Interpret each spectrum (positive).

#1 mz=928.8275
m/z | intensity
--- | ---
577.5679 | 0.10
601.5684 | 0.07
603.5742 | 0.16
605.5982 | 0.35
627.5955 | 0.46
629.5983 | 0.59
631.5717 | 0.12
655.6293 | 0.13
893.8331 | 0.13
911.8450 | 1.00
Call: Ion formula C59H110NO6+; adduct and structure open. It comes off at 28.2 min.

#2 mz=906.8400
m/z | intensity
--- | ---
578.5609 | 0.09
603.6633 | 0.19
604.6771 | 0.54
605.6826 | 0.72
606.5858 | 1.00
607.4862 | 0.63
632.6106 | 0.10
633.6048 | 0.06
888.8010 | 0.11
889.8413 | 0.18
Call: Best ion formula, uncertain: C57H110NO6+. The selected precursor is its M+2 isotope peak. It comes off at 28.5 min.

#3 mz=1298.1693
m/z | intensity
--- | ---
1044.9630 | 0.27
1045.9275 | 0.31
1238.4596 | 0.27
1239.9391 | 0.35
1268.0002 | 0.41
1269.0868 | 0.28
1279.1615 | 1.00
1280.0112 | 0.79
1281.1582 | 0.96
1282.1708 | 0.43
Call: Best ion formula, uncertain: C90H153O4+. Another ion of the same compound would help confirm this. It comes off at 29.1 min.

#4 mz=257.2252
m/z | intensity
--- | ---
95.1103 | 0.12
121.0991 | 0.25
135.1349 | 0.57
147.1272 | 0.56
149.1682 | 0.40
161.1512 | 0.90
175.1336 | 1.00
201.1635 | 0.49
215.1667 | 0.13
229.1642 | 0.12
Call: Ion formula C19H29+; adduct and structure open. A better scan would help confirm this. Some main peaks are unassigned, so the spectrum may be mixed. It comes off at 28.4 min.

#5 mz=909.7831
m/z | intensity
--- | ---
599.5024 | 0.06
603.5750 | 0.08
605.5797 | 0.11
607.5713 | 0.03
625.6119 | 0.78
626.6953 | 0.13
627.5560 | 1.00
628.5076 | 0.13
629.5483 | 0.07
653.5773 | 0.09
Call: Ion C57H106NaO6+, likely [M+Na]+ of C57H106O6; structure open. Class: Glycerolipids. A better scan would help confirm this. Confidence 0.89. It comes off at 28.5 min.
Peaks: 627.5560: C38H75O6+; 625.6119: C40H81O4+; 599.5024: C39H67O4+

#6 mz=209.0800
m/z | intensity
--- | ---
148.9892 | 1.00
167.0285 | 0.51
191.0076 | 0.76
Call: Best ion formula, uncertain: C11H13O4+. Some main peaks are unassigned, so the spectrum may be mixed. It comes off at 29.3 min.

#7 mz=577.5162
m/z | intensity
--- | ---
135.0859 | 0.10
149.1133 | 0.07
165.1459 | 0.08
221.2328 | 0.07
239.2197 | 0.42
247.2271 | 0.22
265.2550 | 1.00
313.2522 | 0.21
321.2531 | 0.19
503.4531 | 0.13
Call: Best ion formula, uncertain: C37H69O4+. A better scan would help confirm this. It comes off at 28.5 min.

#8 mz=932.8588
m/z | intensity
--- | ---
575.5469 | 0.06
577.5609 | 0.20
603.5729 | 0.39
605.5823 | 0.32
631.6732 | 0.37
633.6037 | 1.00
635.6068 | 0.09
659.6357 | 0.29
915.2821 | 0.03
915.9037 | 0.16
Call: Best ion formula, uncertain: C59H114NO6+. Class: Glycerolipids. A better scan would help confirm this. Confidence 0.82. It comes off at 28.9 min.
Peaks: 631.6732: C44H87O+

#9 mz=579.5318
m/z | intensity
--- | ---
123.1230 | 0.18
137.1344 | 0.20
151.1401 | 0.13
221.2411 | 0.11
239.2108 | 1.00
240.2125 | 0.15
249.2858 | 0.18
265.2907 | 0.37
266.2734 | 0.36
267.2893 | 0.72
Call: Ion formula C37H71O4+; adduct and structure open. A better scan would help confirm this. It comes off at 28.5 min.

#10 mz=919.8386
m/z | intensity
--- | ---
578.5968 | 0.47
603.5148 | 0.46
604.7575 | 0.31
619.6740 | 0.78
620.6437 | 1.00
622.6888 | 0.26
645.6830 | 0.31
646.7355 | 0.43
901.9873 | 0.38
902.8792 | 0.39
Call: Ion formula C57H111N2O6+; adduct and structure open. Another ion of the same compound would help confirm this. It comes off at 28.5 min.

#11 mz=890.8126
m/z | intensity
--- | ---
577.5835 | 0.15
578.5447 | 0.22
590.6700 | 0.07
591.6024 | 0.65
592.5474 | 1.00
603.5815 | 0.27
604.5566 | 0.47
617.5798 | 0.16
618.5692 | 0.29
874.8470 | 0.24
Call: Best ion formula, uncertain: C56H108NO6+. It comes off at 28.2 min.

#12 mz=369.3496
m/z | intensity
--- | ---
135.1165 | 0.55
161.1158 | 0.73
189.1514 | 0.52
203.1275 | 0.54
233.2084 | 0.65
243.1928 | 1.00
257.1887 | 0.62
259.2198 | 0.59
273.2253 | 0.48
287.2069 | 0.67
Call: Ion formula C27H45+; adduct and structure open. A better scan would help confirm this. Some main peaks are unassigned, so the spectrum may be mixed. It comes off at 28.9 min.

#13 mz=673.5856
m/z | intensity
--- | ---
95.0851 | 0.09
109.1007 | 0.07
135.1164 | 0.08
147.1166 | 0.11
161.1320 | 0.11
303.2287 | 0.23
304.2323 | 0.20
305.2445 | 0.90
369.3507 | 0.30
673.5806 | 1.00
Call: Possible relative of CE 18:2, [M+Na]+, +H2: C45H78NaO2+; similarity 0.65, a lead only. Small ions: 161.1320 C12H17+, 147.1166 C11H15+, 135.1164 C10H15+, 109.1007 C8H13+, 95.0851 C7H11+. It comes off at 29.2 min.

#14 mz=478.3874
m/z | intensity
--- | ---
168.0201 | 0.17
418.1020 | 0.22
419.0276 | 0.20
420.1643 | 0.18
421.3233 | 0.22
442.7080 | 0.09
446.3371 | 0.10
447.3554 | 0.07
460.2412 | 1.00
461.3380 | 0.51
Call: Best ion formula, uncertain: C29H52NO4+. A better scan would help confirm this. Some main peaks are unassigned, so the spectrum may be mixed. It comes off at 29.2 min.

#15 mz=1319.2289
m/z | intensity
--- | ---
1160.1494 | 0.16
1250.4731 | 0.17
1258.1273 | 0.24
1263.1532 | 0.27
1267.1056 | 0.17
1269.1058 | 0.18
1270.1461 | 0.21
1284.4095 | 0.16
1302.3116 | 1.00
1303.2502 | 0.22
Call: Best ion formula, uncertain: C90H160NO4+. Another ion of the same compound would help confirm this. Some main peaks are unassigned, so the spectrum may be mixed. It comes off at 28.9 min.

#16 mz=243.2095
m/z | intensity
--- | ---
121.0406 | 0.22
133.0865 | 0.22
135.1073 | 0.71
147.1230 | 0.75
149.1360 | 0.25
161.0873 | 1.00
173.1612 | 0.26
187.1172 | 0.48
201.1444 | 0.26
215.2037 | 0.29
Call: Ion formula C18H27+; adduct and structure open. A better scan would help confirm this. Some main peaks are unassigned, so the spectrum may be mixed. It comes off at 28.9 min.

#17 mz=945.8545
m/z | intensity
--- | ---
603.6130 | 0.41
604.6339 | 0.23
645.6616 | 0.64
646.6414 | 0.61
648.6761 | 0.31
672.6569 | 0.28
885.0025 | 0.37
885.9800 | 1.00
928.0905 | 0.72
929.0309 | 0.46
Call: Best ion formula, uncertain: C59H113N2O6+. Another ion of the same compound would help confirm this. It comes off at 28.6 min.

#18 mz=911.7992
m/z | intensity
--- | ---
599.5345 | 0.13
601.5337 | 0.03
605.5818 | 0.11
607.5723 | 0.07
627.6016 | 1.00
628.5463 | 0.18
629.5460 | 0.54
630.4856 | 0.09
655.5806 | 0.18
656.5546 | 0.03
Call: Ion C57H108NaO6+, likely [M+Na]+ of C57H108O6; structure open. Class: Glycerolipids. A better scan would help confirm this. Confidence 0.81. It comes off at 29.0 min.
Peaks: 627.6016: C41H80NaO2+; 605.5818: C38H78NaO3+; 599.5345: C38H72NaO3+

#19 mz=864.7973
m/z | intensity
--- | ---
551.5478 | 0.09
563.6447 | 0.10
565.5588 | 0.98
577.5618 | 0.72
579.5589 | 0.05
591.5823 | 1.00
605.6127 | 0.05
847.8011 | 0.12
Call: Best ion formula, uncertain: C54H106NO6+. A better scan would help confirm this. It comes off at 28.2 min.

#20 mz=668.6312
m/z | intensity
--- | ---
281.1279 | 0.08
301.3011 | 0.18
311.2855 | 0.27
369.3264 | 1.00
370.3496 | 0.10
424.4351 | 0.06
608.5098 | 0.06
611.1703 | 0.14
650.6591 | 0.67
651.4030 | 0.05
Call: Ion formula C45H82NO2+; adduct and structure open. A better scan would help confirm this. Some main peaks are unassigned, so the spectrum may be mixed. It comes off at 29.0 min.

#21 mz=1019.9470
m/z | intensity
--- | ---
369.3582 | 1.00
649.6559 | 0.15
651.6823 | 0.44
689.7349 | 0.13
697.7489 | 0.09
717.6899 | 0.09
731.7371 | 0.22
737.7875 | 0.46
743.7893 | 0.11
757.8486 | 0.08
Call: Best ion formula, uncertain: C72H123O2+. A better scan would help confirm this. Some main peaks are unassigned, so the spectrum may be mixed. It comes off at 28.9 min.

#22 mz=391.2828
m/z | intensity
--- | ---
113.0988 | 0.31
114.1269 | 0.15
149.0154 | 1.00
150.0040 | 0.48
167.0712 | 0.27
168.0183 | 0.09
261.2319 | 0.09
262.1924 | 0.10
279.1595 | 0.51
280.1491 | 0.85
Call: Best ion formula, uncertain: C24H39O4+. Some main peaks are unassigned, so the spectrum may be mixed. It comes off at 28.7 min.

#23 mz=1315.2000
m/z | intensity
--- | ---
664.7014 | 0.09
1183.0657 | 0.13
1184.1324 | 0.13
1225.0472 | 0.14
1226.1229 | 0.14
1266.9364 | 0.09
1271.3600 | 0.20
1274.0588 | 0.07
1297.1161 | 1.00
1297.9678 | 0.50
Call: Ion formula C90H156NO4+; adduct and structure open. Another ion of the same compound would help confirm this. Some main peaks are unassigned, so the spectrum may be mixed. It comes off at 28.4 min.

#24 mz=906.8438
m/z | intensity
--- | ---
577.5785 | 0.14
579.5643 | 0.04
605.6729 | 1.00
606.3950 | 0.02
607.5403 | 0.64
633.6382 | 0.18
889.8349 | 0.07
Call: Best ion formula, uncertain: C57H112NO6+. A better scan would help confirm this. It comes off at 28.9 min.

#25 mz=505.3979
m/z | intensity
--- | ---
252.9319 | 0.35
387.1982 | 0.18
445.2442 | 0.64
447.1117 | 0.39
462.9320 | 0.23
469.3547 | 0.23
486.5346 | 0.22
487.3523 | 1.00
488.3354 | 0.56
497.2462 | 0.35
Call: Best ion formula, uncertain: C30H53N2O4+. A better scan would help confirm this. Some main peaks are unassigned, so the spectrum may be mixed. It comes off at 29.5 min.

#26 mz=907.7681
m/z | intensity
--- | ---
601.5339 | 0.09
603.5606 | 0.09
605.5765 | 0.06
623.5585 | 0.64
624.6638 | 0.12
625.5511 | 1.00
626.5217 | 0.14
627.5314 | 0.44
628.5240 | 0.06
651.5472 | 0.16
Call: Best ion formula, uncertain: C57H104NaO6+. It comes off at 28.2 min.
Peaks: 626.5217: C39H71NaO4+•

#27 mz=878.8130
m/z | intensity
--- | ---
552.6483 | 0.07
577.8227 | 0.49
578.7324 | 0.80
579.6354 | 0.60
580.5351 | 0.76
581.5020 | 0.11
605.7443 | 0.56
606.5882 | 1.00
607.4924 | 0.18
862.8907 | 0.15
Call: Best ion formula, uncertain: C55H108NO6+. It comes off at 28.4 min.

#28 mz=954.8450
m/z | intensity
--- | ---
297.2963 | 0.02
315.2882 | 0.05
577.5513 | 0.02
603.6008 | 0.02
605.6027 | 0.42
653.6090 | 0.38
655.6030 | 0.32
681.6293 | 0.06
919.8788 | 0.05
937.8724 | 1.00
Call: Ion formula C61H112NO6+; adduct and structure open. Class: Glycerolipids. A better scan would help confirm this. Confidence 0.98. It comes off at 28.3 min.
Peaks: 655.6030: C44H79O3+; 653.6090: C44H79NO2+•; 605.6027: C44H77+; 315.2882: C19H39O3+

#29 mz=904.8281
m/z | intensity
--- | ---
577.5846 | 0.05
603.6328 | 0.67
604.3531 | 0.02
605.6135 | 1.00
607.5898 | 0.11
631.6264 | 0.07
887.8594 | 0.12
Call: Best ion formula, uncertain: C57H110NO6+. It comes off at 28.6 min.

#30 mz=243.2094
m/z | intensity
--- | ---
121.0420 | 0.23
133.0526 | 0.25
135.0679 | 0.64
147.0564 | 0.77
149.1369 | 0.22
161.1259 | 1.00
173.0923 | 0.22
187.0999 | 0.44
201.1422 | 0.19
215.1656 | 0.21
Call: Ion formula C18H27+; adduct and structure open. A better scan would help confirm this. Some main peaks are unassigned, so the spectrum may be mixed. It comes off at 28.4 min.

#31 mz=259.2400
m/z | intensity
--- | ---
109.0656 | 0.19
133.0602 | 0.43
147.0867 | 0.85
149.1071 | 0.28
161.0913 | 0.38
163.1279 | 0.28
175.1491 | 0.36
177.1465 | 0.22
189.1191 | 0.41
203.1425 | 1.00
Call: Ion formula C19H31+; adduct and structure open. A better scan would help confirm this. Some main peaks are unassigned, so the spectrum may be mixed. It comes off at 28.4 min.

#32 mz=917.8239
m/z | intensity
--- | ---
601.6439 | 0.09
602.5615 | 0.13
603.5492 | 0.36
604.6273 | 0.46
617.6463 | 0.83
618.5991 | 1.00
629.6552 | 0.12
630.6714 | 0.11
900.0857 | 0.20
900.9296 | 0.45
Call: Best ion formula, uncertain: C57H109N2O6+. Another ion of the same compound would help confirm this. It comes off at 28.2 min.

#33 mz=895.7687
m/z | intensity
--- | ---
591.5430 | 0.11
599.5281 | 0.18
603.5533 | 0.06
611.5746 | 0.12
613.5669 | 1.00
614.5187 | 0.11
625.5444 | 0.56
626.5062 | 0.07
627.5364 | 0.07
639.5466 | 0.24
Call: Ion formula C56H104NaO6+; adduct and structure open. A better scan would help confirm this. It comes off at 28.3 min.

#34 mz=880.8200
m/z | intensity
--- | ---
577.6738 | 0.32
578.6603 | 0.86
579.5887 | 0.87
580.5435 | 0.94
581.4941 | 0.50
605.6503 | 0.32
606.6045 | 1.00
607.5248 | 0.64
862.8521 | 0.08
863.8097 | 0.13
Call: Best ion formula, uncertain: C55H108NO6+. The selected precursor is its M+2 isotope peak. It comes off at 28.5 min.

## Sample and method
Species: Homo sapiens
Mass spectrometer: LTQ Velos ETD
Study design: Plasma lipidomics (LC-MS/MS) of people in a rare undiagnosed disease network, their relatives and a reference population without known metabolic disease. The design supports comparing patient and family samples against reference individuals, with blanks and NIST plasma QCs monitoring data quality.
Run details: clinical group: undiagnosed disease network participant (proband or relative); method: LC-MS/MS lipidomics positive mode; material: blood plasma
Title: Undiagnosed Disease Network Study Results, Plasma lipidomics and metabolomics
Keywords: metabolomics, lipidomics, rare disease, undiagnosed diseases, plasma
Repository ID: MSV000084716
